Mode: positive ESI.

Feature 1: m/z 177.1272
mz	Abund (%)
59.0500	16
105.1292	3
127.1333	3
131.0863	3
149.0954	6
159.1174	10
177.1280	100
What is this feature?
Likely formula C12H16O ([M+H]+, ion C12H17O+). tR 0.4 min.
Peak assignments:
  59.0500 C3H7O+
  131.0863 C10H11+ (loss of C2H6O)
  159.1174 C12H15+ (loss of H2O)
  177.1280 C12H17O+ (precursor)

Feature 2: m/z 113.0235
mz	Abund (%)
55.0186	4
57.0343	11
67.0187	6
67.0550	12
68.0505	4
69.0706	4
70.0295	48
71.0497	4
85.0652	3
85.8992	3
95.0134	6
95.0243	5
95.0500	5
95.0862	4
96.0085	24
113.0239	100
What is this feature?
Ion formula probably C5H5O3+. tR 0.2 min.

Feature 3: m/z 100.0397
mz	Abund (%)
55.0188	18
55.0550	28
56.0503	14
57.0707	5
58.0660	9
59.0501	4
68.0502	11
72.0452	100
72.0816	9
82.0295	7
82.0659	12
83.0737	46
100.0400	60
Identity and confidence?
[M+H]+ of C4H5NO2; best candidate, uncertain: Succinimide, O=C1CCC(=O)N1. tR 0.1 min.
Possible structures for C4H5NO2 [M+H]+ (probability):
  Succinimide, O=C1CCC(=O)N1 (54%)
  5-iminooxolan-2-one, N=C1CCC(=O)O1 (12%)
  not listed (34%)
Peak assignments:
  55.0188 C3H3O+ (loss of CH3NO)
  56.0503 C3H6N+ (loss of CO2)
  72.0452 C3H6NO+ (loss of CO)
  82.0295 C4H4NO+ (loss of H2O)
  100.0400 C4H6NO2+ (precursor)

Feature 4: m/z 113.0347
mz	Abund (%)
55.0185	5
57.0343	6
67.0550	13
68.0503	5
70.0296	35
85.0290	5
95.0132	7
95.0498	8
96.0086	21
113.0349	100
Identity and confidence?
Likely Uracil, O=c1cc[nH]c(=O)[nH]1 or a close isomer (C4H4N2O2, [M+H]+). tR 0.2 min.
Possible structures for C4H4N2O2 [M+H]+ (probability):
  Uracil, O=c1cc[nH]c(=O)[nH]1 (39%)
  not listed (61%)
Peak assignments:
  55.0185 C3H3O+ (loss of CH2N2O)
  57.0343 C3H5O+ (loss of CN2O)
  70.0296 C3H4NO+ (loss of HNCO)
  96.0086 C4H2NO2+ (loss of NH3)
  113.0349 C4H5N2O2+ (precursor)

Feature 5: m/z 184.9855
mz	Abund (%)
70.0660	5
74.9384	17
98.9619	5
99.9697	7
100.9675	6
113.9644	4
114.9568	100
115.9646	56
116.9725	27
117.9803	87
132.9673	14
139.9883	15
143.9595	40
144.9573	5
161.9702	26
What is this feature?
Likely inorganic or metal-containing ion. tR 0.6 min.

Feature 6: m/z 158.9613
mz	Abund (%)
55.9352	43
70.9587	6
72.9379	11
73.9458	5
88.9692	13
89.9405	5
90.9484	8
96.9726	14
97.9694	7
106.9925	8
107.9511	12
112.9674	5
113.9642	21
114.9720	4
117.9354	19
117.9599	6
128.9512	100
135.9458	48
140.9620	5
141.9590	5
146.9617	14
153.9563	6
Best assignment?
Likely inorganic or metal-containing ion. tR 0.6 min.

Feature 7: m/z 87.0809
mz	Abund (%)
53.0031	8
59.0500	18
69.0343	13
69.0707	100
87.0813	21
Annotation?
Likely formula C5H10O ([M+H]+, ion C5H11O+). tR 0.1 min.
Possible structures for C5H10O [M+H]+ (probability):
  Pentanal, CCCCC=O (37%)
  Cyclopentanol, OC1CCCC1 (6%)
  1-Penten-3-ol, C=CC(O)CC (5%)
  Tetrahydropyran, C1CCOCC1 (5%)
  not listed (47%)
Peak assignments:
  59.0500 C3H7O+ (loss of C2H4)
  69.0707 C5H9+ (loss of H2O)
  87.0813 C5H11O+ (precursor)

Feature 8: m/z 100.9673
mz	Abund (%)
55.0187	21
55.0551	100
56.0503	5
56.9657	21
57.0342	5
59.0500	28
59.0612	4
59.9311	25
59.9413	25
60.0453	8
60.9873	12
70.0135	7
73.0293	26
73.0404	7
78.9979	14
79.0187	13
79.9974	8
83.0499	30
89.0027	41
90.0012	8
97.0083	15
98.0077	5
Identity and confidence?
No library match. Formula: undetermined. tR 0.6 min.

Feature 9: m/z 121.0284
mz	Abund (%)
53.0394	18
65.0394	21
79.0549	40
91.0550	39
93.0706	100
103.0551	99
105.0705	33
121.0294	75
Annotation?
Composition C7H5O2+; not identified further. tR 0.5 min.

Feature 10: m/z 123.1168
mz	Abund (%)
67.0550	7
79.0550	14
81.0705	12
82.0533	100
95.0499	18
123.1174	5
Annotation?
Composition C9H15+; not identified further. Much of the strong signal is not assigned to this ion. tR 0.1 min.

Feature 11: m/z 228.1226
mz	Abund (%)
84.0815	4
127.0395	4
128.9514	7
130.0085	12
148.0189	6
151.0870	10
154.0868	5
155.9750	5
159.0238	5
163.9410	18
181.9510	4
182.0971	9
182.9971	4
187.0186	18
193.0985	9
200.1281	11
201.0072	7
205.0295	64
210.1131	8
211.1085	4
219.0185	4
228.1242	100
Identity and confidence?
Ion formula probably C11H18NO4+. A better scan would help confirm this. tR 0.6 min.

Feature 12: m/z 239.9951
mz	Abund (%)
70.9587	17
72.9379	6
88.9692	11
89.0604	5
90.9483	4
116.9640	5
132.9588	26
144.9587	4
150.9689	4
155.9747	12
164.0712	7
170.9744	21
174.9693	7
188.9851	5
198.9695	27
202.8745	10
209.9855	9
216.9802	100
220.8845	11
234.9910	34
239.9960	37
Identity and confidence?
Likely inorganic or metal-containing ion. tR 0.6 min.

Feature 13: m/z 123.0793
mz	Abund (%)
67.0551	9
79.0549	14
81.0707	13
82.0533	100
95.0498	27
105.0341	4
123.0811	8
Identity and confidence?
Composition C8H11O+; not identified further. Much of the strong signal is not assigned to this ion. tR 0.0 min.

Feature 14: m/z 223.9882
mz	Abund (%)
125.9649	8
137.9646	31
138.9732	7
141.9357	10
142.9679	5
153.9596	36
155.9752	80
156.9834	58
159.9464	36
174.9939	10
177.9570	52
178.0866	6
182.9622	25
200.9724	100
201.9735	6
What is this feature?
Likely inorganic or metal-containing ion. tR 0.6 min.

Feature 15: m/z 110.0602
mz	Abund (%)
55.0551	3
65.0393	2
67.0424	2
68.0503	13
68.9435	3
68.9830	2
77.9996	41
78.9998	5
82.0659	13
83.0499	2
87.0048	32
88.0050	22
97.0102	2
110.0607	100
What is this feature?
Ion formula probably C6H8NO+. tR 0.6 min.

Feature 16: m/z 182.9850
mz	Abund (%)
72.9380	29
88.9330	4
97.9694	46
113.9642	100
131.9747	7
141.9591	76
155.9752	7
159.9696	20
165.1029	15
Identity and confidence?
Likely inorganic or metal-containing ion. tR 0.6 min.

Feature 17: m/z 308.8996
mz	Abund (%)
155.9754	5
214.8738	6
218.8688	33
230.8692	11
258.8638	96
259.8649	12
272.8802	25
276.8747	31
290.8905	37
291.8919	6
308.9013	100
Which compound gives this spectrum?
Likely inorganic or metal-containing ion. tR 0.6 min.

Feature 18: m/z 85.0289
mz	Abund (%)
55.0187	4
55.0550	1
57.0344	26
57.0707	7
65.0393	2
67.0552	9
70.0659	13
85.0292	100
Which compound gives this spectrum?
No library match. Formula: undetermined. Neutral losses: CO to 57.0344, CH2O to 55.0187. tR 0.0 min.

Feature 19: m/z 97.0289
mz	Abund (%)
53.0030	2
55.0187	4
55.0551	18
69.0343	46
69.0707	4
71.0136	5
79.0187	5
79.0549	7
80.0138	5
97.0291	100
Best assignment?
Likely formula C5H4O2 ([M+H]+, ion C5H5O2+). tR 0.0 min.
Possible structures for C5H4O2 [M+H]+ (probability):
  4-Pyrone, O=c1ccocc1 (14%)
  4-Cyclopentene-1,3-dione, O=C1C=CC(=O)C1 (4%)
  2-Pyrone, O=c1cccco1 (4%)
  C#CC(=O)C=CO (in silico) (3%)
  not listed (75%)
Peak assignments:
  53.0030 C3HO+ (loss of C2H4O)
  55.0187 C3H3O+ (loss of C2H2O)
  69.0343 C4H5O+ (loss of CO)
  71.0136 C3H3O2+ (loss of C2H2)
  79.0187 C5H3O+ (loss of H2O)
  97.0291 C5H5O2+ (precursor)

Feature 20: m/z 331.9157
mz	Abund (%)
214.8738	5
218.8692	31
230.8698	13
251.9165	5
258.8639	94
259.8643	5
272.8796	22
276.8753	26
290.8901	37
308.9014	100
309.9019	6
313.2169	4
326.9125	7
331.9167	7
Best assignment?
Likely inorganic or metal-containing ion. tR 0.6 min.

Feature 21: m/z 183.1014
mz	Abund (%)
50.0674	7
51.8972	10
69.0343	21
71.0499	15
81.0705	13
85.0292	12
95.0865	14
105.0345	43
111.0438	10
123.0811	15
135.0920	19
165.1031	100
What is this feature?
Composition C10H15O3+; not identified further. tR 0.4 min.
Peak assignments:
  69.0343 C4H5O+
  71.0499 C4H7O+
  81.0705 C6H9+
  85.0292 C4H5O2+ (loss of C6H10O)
  95.0865 C7H11+ (loss of C3H4O3)
  105.0345 C7H5O+ (loss of C3H10O2)
  111.0438 C6H7O2+ (loss of C4H8O)
  123.0811 C8H11O+ (loss of C2H4O2)

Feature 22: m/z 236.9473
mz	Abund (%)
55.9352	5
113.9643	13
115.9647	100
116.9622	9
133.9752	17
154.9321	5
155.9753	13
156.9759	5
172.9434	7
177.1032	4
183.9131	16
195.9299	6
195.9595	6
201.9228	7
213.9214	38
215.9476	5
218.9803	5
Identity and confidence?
Likely inorganic or metal-containing ion. tR 0.6 min.

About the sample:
Source given for the study: cereal vinegar sediment (food)
Mass spectrometer: Q Exactive HF-X
Extract: 80% methanol
Method: positive mode, HSS T3, Q Exactive HF-X
Material: cereal vinegar sediment
Data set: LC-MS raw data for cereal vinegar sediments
